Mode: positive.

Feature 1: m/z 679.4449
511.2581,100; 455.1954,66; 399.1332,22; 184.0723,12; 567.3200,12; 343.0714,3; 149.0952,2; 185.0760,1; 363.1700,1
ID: Ion C42H64O5P+, likely [M+H]+ of C42H63O5P; structure open. It comes off at 37.2 min.
Fragment ions: 399.1332: C22H24O5P+ | 455.1954: C26H32O5P+ | 511.2581: C30H40O5P+ | 567.3200: C34H48O5P+

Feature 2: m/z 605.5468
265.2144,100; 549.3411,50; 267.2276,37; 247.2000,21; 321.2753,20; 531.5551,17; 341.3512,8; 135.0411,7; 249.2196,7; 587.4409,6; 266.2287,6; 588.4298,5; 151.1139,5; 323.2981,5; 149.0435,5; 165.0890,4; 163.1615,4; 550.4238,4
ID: Ion formula probably C39H73O4+. It comes off at 37.7 min.

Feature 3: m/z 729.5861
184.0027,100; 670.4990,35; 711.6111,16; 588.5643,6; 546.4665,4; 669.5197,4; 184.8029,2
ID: Ion formula probably C41H82N2O6P+. A better scan would help confirm this. It comes off at 37.8 min.

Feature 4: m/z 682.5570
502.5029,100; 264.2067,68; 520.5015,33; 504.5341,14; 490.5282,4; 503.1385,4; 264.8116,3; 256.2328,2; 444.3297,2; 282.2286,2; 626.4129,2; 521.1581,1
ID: Likely inorganic or metal-containing ion. A better scan would help confirm this. It comes off at 38.6 min.

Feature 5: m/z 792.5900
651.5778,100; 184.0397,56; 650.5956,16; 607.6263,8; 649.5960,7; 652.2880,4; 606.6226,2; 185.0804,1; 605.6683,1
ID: Ion formula probably C46H83NO7P+. It comes off at 39.1 min.

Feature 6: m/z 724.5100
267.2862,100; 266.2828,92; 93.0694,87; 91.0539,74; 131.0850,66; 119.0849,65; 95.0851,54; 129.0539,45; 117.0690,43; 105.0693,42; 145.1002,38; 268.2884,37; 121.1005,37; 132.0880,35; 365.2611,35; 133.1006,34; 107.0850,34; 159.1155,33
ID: By mass alone: 159.1155 C12H15+, 145.1002 C11H13+, 133.1006 C10H13+, 131.0850 C10H11+, 129.0539 C6H9O3+, 121.1005 C9H13+, 119.0849 C9H11+, 117.0690 C9H9+, 107.0850 C8H11+, 105.0693 C8H9+, 95.0851 C7H11+, 93.0694 C7H9+, 91.0539 C7H7+. Often a marker: 91.0539 (benzyl or tropylium); isomers are possible. Formula: undetermined. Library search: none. It comes off at 39.1 min.

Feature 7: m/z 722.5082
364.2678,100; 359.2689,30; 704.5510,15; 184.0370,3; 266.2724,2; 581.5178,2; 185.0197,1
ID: Ion formula probably C41H73NO7P+. A better scan would help confirm this. It comes off at 39.7 min.

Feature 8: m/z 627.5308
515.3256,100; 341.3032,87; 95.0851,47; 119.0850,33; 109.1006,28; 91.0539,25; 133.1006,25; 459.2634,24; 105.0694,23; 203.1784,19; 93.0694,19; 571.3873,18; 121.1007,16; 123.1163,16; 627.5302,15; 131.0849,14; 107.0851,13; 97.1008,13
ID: Composition C41H71O4+; not identified further. Likely class: Glycerolipids. It comes off at 39.7 min.
Fragment ions: 91.0539: C7H7+ | 93.0694: C7H9+ | 95.0851: C7H11+ | 97.1008: C7H13+ | 105.0694: C8H9+ | 107.0851: C8H11+ | 109.1006: C8H13+ | 119.0850: C9H11+ | 121.1007: C9H13+ | 123.1163: C9H15+ | 131.0849: C10H11+ | 133.1006: C10H13+ | 203.1784: C15H23+ | 341.3032: C21H41O3+ | 627.5302: C41H71O4+ precursor

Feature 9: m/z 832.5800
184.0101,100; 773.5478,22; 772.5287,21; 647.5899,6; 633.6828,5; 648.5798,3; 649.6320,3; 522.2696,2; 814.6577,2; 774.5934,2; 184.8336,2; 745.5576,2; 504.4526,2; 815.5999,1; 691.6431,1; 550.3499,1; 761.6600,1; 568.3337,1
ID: Ion formula probably C46H84NNaO8P+. Another ion of the same compound would help confirm this. It comes off at 39.9 min.

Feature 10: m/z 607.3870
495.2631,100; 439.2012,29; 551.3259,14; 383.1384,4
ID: Ion C38H56O4P+, likely [M+H]+ of C38H55O4P; structure open. Likely class: Organic phosphoric acids and derivatives. It comes off at 40.1 min.
Fragment ions: 439.2012: C26H32O4P+ | 495.2631: C30H40O4P+ | 551.3259: C34H48O4P+ (loss of C4H8)
Ranked candidates for C38H55O4P [M+H]+: CC(C)(C)c1ccc(OP(=O)(Oc2ccc(C(C)(C)C)cc2C(C)(C)C)Oc2ccc(C(C)(C)C)cc2C(C)(C)C)cc1 (in silico) 16% | (2-tert-butylphenyl) bis(2,4-ditert-butylphenyl) phosphate, CC(C)(C)c1ccc(OP(=O)(Oc2ccccc2C(C)(C)C)Oc2ccc(C(C)(C)C)cc2C(C)(C)C)c(C(C)(C)C)c1 4% | something else 80%

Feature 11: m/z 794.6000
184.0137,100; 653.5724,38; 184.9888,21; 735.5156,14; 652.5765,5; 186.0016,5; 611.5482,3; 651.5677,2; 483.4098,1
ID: Ion C46H85NO7P+, likely [M+H]+ of C46H84NO7P; structure open. A better scan would help confirm this. It comes off at 40.5 min.
Fragment ions: 652.5765: C40H79NO3P+ | 653.5724: C43H75NO3+•

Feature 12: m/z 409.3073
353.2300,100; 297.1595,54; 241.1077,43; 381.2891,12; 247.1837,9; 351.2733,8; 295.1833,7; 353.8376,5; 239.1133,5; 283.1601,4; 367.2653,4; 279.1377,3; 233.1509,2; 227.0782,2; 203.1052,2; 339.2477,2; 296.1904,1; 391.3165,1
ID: Ion formula probably C28H41O2+. A better scan would help confirm this. Much of the strong signal is not assigned to this ion. It comes off at 40.6 min.

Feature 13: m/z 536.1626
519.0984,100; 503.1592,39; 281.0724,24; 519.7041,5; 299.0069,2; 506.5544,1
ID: Likely siloxane background ion. A better scan would help confirm this. It comes off at 41.0 min.

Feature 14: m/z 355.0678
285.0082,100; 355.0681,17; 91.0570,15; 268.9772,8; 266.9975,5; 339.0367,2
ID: Likely siloxane background ion. It comes off at 41.0 min.

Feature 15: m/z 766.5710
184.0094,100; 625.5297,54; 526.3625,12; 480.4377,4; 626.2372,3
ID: Ion formula probably C44H81NO7P+. A better scan would help confirm this. Much of the strong signal is not assigned to this ion. It comes off at 41.1 min.

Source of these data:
Species: Homo sapiens
MS platform: LTQ Orbitrap Velos
Preparation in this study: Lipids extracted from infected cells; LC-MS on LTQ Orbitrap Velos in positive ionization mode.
Sample: dose: MOI 5; strain: 2B4; treatment: icSARS-CoV infection; method: lipidomics, positive ionization, LTQ Orbitrap Velos; time: 12 h post-infection; material: cells
Study: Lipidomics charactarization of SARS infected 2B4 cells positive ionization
